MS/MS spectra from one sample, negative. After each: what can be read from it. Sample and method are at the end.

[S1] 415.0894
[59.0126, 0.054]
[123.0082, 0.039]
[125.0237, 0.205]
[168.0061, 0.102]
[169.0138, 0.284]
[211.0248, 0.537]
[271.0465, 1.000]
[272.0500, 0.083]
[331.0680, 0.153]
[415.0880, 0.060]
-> Tentatively CC(=COC1OC(COC(=O)c2cc(O)c(O)c(O)c2)C(O)C(O)C1O)C(=O)O or a related isomer (C17H20O12, [M-H]-). Likely class: Benzene and substituted derivatives. Confidence 0.51. CE 27.5.
Ranked candidates for C17H20O12 [M-H]-: CC(=COC1OC(COC(=O)c2cc(O)c(O)c(O)c2)C(O)C(O)C1O)C(=O)O: 12%; O=C1CC(OC2OC(COC(=O)c3cc(O)c(O)c(O)c3)C(O)C(O)C2O)CO1 (in silico): 5%; none of these: 83%
Peak assignments: 125.0237 C6H5O3-; 168.0061 C7H4O5-•; 169.0138 C7H5O5-; 211.0248 C9H7O6-; 271.0465 C11H11O8-; 331.0680 C13H15O10-; 415.0880 precursor

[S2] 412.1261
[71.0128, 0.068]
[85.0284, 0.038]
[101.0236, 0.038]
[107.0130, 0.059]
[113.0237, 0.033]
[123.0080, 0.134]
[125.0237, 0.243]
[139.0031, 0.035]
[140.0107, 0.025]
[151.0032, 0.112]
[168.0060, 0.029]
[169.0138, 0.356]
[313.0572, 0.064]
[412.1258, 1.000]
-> No confident formula. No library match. CE 27.5.

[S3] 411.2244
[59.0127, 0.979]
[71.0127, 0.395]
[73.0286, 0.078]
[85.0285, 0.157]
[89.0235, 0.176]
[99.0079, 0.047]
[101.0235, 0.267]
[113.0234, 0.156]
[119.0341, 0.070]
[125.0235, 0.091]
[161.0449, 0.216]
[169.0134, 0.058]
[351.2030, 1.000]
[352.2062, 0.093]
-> Precursor loses C2H4O2 to 351.2030. Ranked ion formulas (unconfirmed): C19H31N4O6- (score 0.20, explains 88%). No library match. CE 27.5.

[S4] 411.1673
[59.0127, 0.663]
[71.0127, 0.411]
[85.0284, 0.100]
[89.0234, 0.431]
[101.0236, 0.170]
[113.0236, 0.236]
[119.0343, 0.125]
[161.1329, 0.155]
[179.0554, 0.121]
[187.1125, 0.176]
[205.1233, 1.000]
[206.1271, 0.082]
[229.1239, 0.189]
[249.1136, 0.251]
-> Ranked ion formulas (unconfirmed): C21H23N4O5- (score 0.51, explains 91%). Top candidate: [M-H]- of C21H24N4O5. If C21H23N4O5-: fragments: 249.1136 C14H17O4-, 229.1239 C15H17O2-, 205.1233 C13H17O2-, 187.1125 C13H15O-, 161.1329 C12H17-, 119.0343 C4H7O4-. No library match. CE 27.5.

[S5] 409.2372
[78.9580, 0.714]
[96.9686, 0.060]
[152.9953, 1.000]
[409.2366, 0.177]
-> Likely the lipid LPA 16:0 (C19H39O7P, [M-H]-). Confidence 0.84. CE 27.5.
Peak assignments: 152.9953 C3H6O5P-; 409.2366 precursor

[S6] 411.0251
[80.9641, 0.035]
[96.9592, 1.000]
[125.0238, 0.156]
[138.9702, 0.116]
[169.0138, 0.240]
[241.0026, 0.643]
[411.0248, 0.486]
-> The ion is C13H15O13S-. Confidence 1.00. CE 27.5.
Peak assignments: 125.0238 C6H5O3-; 138.9702 C2H3O5S-; 169.0138 C7H5O5-; 241.0026 C6H9O8S-; 411.0248 precursor

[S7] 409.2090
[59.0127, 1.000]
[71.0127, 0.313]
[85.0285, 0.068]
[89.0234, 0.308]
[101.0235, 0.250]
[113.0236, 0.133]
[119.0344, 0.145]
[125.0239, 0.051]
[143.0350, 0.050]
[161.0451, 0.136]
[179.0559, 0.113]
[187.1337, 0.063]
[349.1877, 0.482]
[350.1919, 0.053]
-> Precursor loses C2H4O2 to 349.1877. Ranked ion formulas (unconfirmed): C19H29N4O6- (score 0.10, explains 78%). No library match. CE 27.5.

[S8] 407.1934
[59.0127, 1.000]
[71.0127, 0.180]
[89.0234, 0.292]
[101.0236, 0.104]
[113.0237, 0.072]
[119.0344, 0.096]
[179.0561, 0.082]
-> Ranked ion formulas (unconfirmed): C19H27N4O6- (score 0.15, explains 79%). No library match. CE 27.5.

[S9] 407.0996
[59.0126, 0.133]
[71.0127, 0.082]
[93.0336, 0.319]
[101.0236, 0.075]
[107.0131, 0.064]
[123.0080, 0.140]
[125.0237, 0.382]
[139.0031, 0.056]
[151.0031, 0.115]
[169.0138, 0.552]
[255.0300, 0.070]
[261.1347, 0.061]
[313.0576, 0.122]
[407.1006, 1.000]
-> Ranked ion formulas (unconfirmed): C20H15N4O6- (score 0.20, explains 89%). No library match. CE 27.5.

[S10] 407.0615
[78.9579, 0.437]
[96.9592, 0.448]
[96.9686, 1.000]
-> Reads as inorganic or metal-containing ion. Confidence 0.80. CE 27.5.

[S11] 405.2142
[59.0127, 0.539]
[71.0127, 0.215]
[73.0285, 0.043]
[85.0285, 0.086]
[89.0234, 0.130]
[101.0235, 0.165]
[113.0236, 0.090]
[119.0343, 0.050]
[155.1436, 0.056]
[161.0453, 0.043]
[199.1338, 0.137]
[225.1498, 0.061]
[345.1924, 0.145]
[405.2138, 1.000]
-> Precursor loses C2H4O2 to 345.1924. Ranked ion formulas (unconfirmed): C20H29N4O5- (score 0.53, explains 96%). Top candidate: [M-H]- of C20H30N4O5. If C20H29N4O5-: fragments: 345.1924 C18H25N4O3-, 225.1498 C13H21O3-, 199.1338 C11H19O3-, 161.0453 C6H9O5-, 155.1436 C10H19O-, 119.0343 C4H7O4-. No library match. CE 27.5.

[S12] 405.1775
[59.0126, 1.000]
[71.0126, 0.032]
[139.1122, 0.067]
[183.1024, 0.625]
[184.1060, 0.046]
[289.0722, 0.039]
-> Ranked ion formulas (unconfirmed): C19H25N4O6- (score 0.48, explains 87%). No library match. CE 27.5.

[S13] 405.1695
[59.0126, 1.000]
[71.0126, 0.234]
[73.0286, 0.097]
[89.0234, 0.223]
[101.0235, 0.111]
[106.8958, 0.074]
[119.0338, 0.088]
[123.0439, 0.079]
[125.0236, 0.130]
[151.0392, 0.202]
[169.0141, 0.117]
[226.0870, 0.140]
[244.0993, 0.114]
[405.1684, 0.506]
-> Ranked ion formulas (unconfirmed): C20H26ClN4O3- (score 0.14, explains 91%). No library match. CE 27.5.

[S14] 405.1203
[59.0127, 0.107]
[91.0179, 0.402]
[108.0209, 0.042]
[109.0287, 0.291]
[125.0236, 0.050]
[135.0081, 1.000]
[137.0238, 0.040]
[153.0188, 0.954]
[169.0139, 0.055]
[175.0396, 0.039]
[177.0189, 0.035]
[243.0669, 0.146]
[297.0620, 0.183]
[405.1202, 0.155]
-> Tentatively O=C(OCc1ccccc1)c1ccc(OC2OC(CO)C(O)C(O)C2O)cc1O or a related isomer (C20H22O9, [M-H]-). Confidence 0.52. CE 27.5.
Ranked candidates for C20H22O9 [M-H]-: O=C(OCc1ccccc1)c1c(O)cccc1OC1OC(CO)C(O)C(O)C1O: 30%; O=C(OCc1ccccc1)c1ccc(OC2OC(CO)C(O)C(O)C2O)cc1O: 3%; trichocarpin, O=C(OCc1ccccc1)c1cc(O)ccc1OC1OC(CO)C(O)C(O)C1O: 3%; none of these: 64%
Peak assignments: 109.0287 C6H5O2-; 125.0236 C6H5O3-; 137.0238 C7H5O3-; 153.0188 C7H5O4-; 169.0139 C7H5O5-; 243.0669 C14H11O4-; 297.0620 C13H13O8-; 405.1202 precursor

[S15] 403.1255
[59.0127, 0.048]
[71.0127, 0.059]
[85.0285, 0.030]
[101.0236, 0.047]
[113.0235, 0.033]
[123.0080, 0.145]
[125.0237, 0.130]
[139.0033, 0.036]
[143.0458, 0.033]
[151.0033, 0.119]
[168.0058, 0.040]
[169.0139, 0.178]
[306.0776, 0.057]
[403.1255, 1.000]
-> Low-mass fragments fit 143.0458 C5H7N2O3-. Ranked ion formulas (unconfirmed): C18H19N4O7- (score 0.37, explains 84%). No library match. CE 27.5.

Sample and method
Study organism: Vernicia fordii
Instrument: Q Exactive
Dataset: Reference metabolome of Vernicia fordii, several tissues, redundant spectra removed
